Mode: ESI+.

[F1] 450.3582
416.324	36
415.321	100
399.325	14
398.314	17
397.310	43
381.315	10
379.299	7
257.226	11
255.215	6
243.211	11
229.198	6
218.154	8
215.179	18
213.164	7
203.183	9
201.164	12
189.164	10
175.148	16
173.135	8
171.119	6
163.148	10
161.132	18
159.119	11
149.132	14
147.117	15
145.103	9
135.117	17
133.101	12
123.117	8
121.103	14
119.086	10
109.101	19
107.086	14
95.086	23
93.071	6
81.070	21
Likely formula C27H44O4 ([M+NH4]+, ion C27H48NO4+). Likely class: Steroids and steroid derivatives. RT 270 s.
Peak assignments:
  415.321 C27H43O3+ loss of H2O + NH3
  397.310 C27H41O2+ loss of 2 H2O + NH3
  379.299 C27H39O+ loss of H9NO3
  257.226 C19H29+
  243.211 C18H27+
  218.154 C14H20NO+
  215.179 C16H23+
  213.164 C16H21+
  201.164 C15H21+
  189.164 C14H21+
  175.148 C13H19+
  163.148 C12H19+
  161.132 C12H17+
  149.132 C11H17+
  147.117 C11H15+
  135.117 C10H15+
  133.101 C10H13+
  123.117 C9H15+
  119.086 C9H11+
  109.101 C8H13+
  107.086 C8H11+
  95.086 C7H11+
  93.071 C7H9+
  81.070 C6H9+

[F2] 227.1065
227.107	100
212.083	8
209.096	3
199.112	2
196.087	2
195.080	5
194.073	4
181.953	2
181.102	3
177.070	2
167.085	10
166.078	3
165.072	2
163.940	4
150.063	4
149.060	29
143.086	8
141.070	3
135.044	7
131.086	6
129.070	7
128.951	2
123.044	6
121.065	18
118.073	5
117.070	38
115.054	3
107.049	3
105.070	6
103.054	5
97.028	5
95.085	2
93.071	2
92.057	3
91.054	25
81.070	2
[M+H]+ of C15H14O2; best candidate, uncertain: Pinosylvin methyl ether, COc1cc(O)cc(C=Cc2ccccc2)c1. Likely class: Stilbenes. RT 270 s.
Peak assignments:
  227.107 C15H15O2+ (precursor)
  212.083 C14H12O2+•
  209.096 C15H13O+ loss of H2O
  199.112 C14H15O+ loss of CO
  195.080 C14H11O+ loss of CH4O
  194.073 C14H10O+•
  181.102 C14H13+ loss of CH2O2
  177.070 C14H9+ loss of CH6O2
  167.085 C13H11+ loss of C2H4O2
  149.060 C9H9O2+ loss of C6H6
  143.086 C11H11+ loss of C4H4O2
  141.070 C11H9+ loss of C4H6O2
  135.044 C8H7O2+ loss of C7H8
  131.086 C10H11+ loss of C5H4O2
  129.070 C10H9+ loss of C5H6O2
  123.044 C7H7O2+
  121.065 C8H9O+
  117.070 C9H9+
  115.054 C9H7+
  107.049 C7H7O+
  105.070 C8H9+
  103.054 C8H7+
  97.028 C5H5O2+
  95.085 C7H11+
  93.071 C7H9+
  91.054 C7H7+
  81.070 C6H9+
Ranked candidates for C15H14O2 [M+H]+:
  Pinosylvin methyl ether, COc1cc(O)cc(C=Cc2ccccc2)c1 0.65
  C=C1C(OC)=CC(=O)C1C=Cc1ccccc1 0.04
  5-methoxy-2-[(E)-2-phenylethenyl]phenol, COc1ccc(C=Cc2ccccc2)c(O)c1 0.03
  other 0.28

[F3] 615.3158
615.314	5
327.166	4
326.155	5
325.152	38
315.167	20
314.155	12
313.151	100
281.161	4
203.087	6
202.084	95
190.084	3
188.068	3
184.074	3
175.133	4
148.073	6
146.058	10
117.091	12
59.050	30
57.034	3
[M+Na]+ of C33H44N4O6; best candidate, uncertain: Urobilinogen, CCC1=C(C)C(Cc2[nH]c(Cc3[nH]c(CC4NC(=O)C(C)=C4CC)c(C)c3CCC(=O)O)c(CCC(=O)O)c2C)NC1=O. Likely class: Tetrapyrroles and derivatives. RT 271 s.
Peak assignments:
  615.314 C33H44N4NaO6+ (precursor)
  202.084 C10H13NNaO2+
  175.133 C9H19O3+
  148.073 C7H11NNaO+
  146.058 C7H9NNaO+
  117.091 C6H13O2+
  59.050 C3H7O+
Ranked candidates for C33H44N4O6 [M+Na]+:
  Urobilinogen, CCC1=C(C)C(Cc2[nH]c(Cc3[nH]c(CC4NC(=O)C(C)=C4CC)c(C)c3CCC(=O)O)c(CCC(=O)O)c2C)NC1=O 0.55
  CCC1=C(C)C(Cc2[nH]c(Cc3[nH]c(CC4NC(=O)C(CC)=C4C)c(C)c3CCC(=O)O)c(CCC(=O)O)c2C)NC1=O 0.16
  other 0.29

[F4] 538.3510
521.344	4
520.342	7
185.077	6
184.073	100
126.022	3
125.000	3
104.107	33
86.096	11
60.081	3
Probably LPC 18:1;O, C26H52NO8P, as [M+H]+. RT 272 s.
Peak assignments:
  520.342 C26H51NO7P+ loss of H2O
  184.073 C5H15NO4P+
  104.107 C5H14NO+
  86.096 C5H12N+

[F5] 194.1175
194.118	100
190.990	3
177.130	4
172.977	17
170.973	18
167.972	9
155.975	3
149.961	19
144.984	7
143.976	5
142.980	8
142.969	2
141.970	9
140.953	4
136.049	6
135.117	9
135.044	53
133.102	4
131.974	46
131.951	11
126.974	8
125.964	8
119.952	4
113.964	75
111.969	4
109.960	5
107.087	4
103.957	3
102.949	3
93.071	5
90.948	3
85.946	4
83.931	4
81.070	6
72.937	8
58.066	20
Best ion formula, uncertain: C11H16NO2+. Some main peaks are unassigned, so the spectrum may be mixed. RT 272 s.

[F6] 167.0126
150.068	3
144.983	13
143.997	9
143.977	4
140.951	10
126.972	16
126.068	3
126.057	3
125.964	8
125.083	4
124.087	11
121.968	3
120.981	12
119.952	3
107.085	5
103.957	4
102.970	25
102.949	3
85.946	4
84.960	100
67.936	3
Likely inorganic or metal-containing ion. RT 273 s.

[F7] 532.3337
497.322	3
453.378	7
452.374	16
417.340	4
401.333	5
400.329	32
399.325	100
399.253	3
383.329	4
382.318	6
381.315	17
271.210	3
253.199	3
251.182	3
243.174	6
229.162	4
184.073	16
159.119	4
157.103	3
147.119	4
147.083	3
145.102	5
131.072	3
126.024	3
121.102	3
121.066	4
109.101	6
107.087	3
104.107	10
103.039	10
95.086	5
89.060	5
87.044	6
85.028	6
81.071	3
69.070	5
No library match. No formula scored well. By mass alone: 109.101 C8H13+, 104.107 C5H14NO+, 103.039 C4H7O3+, 95.086 C7H11+, 89.060 C4H9O2+, 87.044 C4H7O2+, 85.028 C4H5O2+, 69.070 C5H9+. RT 274 s.

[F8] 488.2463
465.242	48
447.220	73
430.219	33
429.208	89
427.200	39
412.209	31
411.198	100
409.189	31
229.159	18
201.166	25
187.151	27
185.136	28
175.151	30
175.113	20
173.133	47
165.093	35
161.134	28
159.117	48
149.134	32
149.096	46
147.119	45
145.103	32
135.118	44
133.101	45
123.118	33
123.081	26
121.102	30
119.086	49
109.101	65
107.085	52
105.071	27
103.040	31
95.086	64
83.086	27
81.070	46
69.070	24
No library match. No formula scored well. By mass alone: 173.133 C13H17+, 159.117 C12H15+, 149.096 C10H13O+, 133.101 C10H13+, 119.086 C9H11+, 109.101 C8H13+, 107.085 C8H11+, 103.040 C4H7O3+, 95.086 C7H11+, 83.086 C6H11+, 81.070 C6H9+, 69.070 C5H9+. RT 274 s.

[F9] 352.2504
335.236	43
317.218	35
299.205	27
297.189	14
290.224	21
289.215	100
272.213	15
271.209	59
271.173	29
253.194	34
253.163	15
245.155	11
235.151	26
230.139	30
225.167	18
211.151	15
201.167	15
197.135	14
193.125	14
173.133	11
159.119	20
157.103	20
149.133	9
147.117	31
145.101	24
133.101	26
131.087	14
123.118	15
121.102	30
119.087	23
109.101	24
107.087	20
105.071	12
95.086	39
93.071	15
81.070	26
Ion formula C20H34NO4+; adduct and structure open. A better scan would help confirm this. RT 276 s.

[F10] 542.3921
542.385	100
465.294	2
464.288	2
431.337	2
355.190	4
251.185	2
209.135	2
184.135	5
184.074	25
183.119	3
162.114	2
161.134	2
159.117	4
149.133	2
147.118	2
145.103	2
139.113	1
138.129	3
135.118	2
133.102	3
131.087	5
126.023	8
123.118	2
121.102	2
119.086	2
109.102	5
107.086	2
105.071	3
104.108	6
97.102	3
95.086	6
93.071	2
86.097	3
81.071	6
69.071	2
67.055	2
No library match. No formula scored well. By mass alone: 159.117 C12H15+, 149.133 C11H17+, 121.102 C9H13+, 119.086 C9H11+, 107.086 C8H11+, 105.071 C8H9+, 104.108 C5H14NO+, 97.102 C7H13+, 95.086 C7H11+, 93.071 C7H9+, 86.097 C5H12N+, 81.071 C6H9+, 69.071 C5H9+. Commonly read as 104.108 (choline), though other structures fit. RT 277 s.

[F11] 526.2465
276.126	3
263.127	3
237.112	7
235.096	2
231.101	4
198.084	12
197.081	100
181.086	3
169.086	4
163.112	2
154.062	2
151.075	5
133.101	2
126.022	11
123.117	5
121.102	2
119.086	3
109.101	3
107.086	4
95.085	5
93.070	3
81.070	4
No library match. No formula scored well. By mass alone: 123.117 C9H15+, 95.085 C7H11+. RT 279 s.

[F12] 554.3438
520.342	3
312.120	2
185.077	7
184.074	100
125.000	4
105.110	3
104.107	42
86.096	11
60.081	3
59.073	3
A weak lead: PC 18:0;O, C26H52NO9P, [M+H]+. RT 280 s.
Peak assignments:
  184.074 C5H15NO4P+
  104.107 C5H14NO+
  86.096 C5H12N+

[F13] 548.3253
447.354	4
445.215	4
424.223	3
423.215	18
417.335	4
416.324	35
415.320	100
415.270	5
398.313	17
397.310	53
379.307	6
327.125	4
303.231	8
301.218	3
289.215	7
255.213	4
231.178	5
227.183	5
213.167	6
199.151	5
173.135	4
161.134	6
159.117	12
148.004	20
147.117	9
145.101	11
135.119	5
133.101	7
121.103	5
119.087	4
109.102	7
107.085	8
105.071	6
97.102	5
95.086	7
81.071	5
Ion formula C27H50NO8S+; adduct and structure open. RT 280 s.

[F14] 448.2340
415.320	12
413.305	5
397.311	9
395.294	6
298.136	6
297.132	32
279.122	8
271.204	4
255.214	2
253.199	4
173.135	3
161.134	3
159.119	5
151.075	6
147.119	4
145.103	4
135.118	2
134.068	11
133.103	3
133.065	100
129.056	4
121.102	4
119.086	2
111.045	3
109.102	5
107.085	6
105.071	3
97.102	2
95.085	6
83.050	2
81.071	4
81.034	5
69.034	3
Likely formula C24H30O7 ([M+NH4]+, ion C24H34NO7+). RT 281 s.
Peak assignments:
  297.132 C15H21O6+
  279.122 C15H19O5+
  151.075 C9H11O2+
  133.065 C9H9O+
  107.085 C8H11+
  95.085 C7H11+
  81.034 C5H5O+

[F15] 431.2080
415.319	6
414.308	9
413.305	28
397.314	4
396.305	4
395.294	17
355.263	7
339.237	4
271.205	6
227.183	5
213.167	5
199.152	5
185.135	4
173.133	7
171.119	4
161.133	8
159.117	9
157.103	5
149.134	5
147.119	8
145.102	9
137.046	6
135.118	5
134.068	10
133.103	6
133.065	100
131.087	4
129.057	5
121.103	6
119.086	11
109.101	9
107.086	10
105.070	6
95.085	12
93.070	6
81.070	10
Best ion formula, uncertain: C24H31O7+. A better scan would help confirm this. RT 282 s.
Peak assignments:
  271.205 C19H27O+
  173.133 C13H17+
  161.133 C12H17+
  159.117 C12H15+
  145.102 C11H13+
  133.065 C9H9O+
  119.086 C9H11+
  109.101 C8H13+
  107.086 C8H11+
  105.070 C8H9+
  95.085 C7H11+
  93.070 C7H9+
  81.070 C6H9+

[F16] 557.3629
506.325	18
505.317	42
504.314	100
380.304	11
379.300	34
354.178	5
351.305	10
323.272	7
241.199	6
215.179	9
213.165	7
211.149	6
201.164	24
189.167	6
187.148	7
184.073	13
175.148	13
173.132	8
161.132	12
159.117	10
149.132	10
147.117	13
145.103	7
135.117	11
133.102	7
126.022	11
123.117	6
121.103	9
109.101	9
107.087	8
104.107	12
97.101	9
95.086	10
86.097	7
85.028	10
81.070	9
Likely formula C29H49NO6S ([M+NH4]+, ion C29H53N2O6S+). Likely class: Steroids and steroid derivatives. RT 283 s.
Peak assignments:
  504.314 C29H46NO4S+ loss of 2 H2O + NH3
  351.305 C26H39+
  241.199 C15H29S+
  215.179 C16H23+
  213.165 C16H21+
  211.149 C16H19+
  201.164 C15H21+
  189.167 C11H25S+
  187.148 C14H19+
  184.073 C9H12O4+•
  175.148 C13H19+
  173.132 C13H17+
  161.132 C12H17+
  159.117 C12H15+
  149.132 C11H17+
  147.117 C11H15+
  135.117 C10H15+
  133.102 C10H13+
  126.022 C2H8NO3S+
  123.117 C9H15+
  109.101 C8H13+
  104.107 C5H14NO+
  97.101 C7H13+
  95.086 C7H11+
  86.097 C5H12N+
  85.028 C4H5O2+
  81.070 C6H9+

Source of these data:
Sample origin: Mus musculus
Mass spectrometer: Q-Exactive
Study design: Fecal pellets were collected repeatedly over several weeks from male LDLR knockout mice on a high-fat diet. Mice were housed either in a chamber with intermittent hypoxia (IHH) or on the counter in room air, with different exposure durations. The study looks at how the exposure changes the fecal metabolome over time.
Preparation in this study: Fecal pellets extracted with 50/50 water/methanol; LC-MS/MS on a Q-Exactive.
Time: collection 9
Genotype: LDLR knockout
Dose: 8 weeks
Setting: In chamber
Cage: 1
Extract: 50/50 water/methanol
Medium: high-fat diet
Treatment: intermittent hypoxia (IHH)
Material: feces
Latitude and longitude as deposited: 32.84 N, 117.26 W
Dataset: Mouse Fecal Metabolites
MassIVE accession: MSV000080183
